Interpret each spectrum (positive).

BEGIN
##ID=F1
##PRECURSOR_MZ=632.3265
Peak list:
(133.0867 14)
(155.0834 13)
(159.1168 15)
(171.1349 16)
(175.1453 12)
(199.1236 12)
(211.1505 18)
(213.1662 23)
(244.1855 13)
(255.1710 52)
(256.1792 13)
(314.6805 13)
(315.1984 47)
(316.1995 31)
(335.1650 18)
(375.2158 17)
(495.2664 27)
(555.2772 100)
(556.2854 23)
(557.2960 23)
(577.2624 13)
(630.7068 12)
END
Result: Tentative composition C30H50NO13+. (p = 0.58). RT 5.2 min.
Peaks:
159.1168: C12H15+
315.1984: C23H25N+•
335.1650: C22H23O3+
375.2158: C22H31O5+
555.2772: C28H43O11+ loss of C2H7NO2
556.2854: C28H44O11+•
557.2960: C28H45O11+ loss of C2H5NO2

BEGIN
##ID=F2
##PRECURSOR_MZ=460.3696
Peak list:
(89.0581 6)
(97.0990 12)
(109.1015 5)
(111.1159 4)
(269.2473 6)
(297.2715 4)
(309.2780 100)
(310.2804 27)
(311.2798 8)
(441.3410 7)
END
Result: Tentative composition C26H51O6+. The selected precursor is its M+1 isotope peak. (p = 0.55). RT 7.8 min.

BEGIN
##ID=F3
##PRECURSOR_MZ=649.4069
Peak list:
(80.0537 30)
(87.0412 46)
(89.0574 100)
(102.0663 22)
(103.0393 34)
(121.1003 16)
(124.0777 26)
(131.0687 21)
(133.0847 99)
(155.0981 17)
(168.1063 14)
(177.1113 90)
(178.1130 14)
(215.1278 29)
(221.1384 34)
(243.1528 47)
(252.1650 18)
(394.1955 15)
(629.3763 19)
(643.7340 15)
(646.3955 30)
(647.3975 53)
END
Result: Fragments with one fitting formula: 121.1003 C9H13+, 103.0393 C4H7O3+. RT 4.0 min.

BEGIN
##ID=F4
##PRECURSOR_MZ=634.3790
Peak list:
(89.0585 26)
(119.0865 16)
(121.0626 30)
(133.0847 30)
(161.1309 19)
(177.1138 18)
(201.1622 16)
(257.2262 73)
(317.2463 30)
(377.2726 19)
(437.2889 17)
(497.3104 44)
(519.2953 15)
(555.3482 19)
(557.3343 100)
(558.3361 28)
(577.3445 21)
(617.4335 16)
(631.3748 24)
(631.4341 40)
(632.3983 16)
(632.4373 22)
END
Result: Tentative composition C31H56NO12+. Another ion of the same compound would help confirm this. (p = 0.76). RT 6.5 min.
Peaks:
89.0585: C4H9O2+
201.1622: C15H21+
257.2262: C19H29+
317.2463: C21H33O2+
437.2889: C25H41O6+
497.3104: C27H45O8+
519.2953: C29H43O8+
555.3482: C30H51O9+ loss of CH5NO3
557.3343: C29H49O10+ loss of C2H7NO2
577.3445: C28H51NO11+•

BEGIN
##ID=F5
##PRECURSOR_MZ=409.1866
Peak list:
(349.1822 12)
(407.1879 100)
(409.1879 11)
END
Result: Tentative composition C22H25N4O4+. This scan alone may not settle the call. Some main peaks are unassigned, so the spectrum may be mixed. RT 2.5 min.

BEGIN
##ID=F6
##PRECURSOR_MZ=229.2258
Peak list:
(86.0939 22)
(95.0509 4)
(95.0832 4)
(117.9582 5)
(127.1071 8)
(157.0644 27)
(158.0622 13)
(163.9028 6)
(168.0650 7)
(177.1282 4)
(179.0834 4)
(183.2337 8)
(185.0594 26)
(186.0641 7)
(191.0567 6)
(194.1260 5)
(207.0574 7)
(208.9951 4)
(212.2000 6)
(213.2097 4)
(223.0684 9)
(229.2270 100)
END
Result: Tentative composition C13H29N2O+. This scan alone may not settle the call. RT 3.4 min.

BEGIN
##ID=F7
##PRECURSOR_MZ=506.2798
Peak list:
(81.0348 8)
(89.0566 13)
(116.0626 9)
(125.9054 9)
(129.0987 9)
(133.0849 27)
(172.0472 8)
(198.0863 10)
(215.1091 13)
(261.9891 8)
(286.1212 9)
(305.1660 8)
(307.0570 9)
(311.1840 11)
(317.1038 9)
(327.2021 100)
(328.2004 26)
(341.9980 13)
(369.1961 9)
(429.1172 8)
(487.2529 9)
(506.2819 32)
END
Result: Likely formula C20H40O13 ([M+NH4]+, ion C20H44NO13+). Likely class: Organooxygen compounds. This scan alone may not settle the call. (p = 0.86). RT 2.2 min.
Peaks:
311.1840: C17H27O5+
327.2021: C14H31O8+
506.2819: C20H44NO13+ (precursor)
Chance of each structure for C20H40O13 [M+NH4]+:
OCCOCCOCCOCCOCCOCCOCCOC1OC(CO)C(O)C(O)C1O (in silico) (16%)
not listed (84%)

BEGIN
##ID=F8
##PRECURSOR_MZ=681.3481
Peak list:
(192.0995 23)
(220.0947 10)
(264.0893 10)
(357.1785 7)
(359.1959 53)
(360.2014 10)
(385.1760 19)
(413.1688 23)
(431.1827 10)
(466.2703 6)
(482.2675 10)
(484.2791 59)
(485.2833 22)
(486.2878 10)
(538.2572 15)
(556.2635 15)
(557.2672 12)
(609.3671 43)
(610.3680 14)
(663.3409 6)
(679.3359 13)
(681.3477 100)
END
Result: Ranked ion formulas (unconfirmed): C36H49N4O9+ 0.09. RT 3.6 min.

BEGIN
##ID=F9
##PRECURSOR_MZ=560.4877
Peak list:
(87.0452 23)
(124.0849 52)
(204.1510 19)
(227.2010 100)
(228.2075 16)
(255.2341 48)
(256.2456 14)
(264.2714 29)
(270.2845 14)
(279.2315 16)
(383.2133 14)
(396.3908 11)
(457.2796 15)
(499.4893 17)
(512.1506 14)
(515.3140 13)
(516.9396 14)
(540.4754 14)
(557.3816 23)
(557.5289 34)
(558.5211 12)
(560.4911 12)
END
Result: Tentative composition C32H66NO6+. Another ion of the same compound would help confirm this. RT 9.8 min.

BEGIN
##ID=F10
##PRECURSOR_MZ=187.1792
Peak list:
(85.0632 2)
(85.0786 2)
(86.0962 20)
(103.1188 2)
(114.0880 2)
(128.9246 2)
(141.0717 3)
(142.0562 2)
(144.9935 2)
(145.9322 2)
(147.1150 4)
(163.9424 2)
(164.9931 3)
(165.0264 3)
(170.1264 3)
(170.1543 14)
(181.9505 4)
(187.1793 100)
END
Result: Likely formula C10H22N2O ([M+H]+, ion C10H23N2O+). (p = 0.78). RT 1.8 min.
Peaks:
86.0962: C5H12N+
170.1543: C10H20NO+ loss of NH3
187.1793: C10H23N2O+ (precursor)
Chance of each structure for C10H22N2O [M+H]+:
C5:0 Cadaverine, CCCCC(=O)NCCCCCN (in silico) (10%)
not listed (90%)

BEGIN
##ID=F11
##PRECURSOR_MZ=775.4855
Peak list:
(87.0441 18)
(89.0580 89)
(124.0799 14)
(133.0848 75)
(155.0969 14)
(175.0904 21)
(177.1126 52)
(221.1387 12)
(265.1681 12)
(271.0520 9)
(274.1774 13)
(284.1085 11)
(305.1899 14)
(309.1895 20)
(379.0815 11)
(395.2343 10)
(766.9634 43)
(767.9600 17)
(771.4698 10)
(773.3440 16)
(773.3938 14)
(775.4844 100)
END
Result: Tentative composition C40H71O14+. RT 3.8 min.

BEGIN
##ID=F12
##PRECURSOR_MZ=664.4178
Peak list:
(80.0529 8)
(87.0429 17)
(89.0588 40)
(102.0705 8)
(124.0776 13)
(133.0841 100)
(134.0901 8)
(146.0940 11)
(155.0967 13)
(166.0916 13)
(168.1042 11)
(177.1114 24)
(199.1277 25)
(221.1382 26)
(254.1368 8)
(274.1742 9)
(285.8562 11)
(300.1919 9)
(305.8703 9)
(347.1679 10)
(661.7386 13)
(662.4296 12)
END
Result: Fragments with one fitting formula: 89.0588 C4H9O2+, 87.0429 C4H7O2+. Possible markers: 89.0588 (polyethylene glycol unit). RT 4.0 min.

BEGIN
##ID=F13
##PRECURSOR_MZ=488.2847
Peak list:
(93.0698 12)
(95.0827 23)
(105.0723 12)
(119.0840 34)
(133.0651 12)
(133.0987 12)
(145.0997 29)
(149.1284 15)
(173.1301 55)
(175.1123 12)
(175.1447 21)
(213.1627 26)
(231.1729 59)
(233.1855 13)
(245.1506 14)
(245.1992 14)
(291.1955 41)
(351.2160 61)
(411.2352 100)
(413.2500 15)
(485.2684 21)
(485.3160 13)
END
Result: Tentative composition C24H42NO9+. (p = 0.58). RT 5.2 min.
Peaks:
93.0698: C7H9+
175.1123: C12H15O+
213.1627: C16H21+
231.1729: C16H23O+
291.1955: C18H27O3+
351.2160: C20H31O5+
411.2352: C22H35O7+ loss of C2H7NO2
413.2500: C22H37O7+ loss of C2H5NO2

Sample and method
Organism: Homo sapiens
MS platform: maXis
Study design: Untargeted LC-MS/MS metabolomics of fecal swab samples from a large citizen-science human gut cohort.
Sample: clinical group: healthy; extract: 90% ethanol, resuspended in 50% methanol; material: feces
Study: AmericanGut3K dataset
Accession: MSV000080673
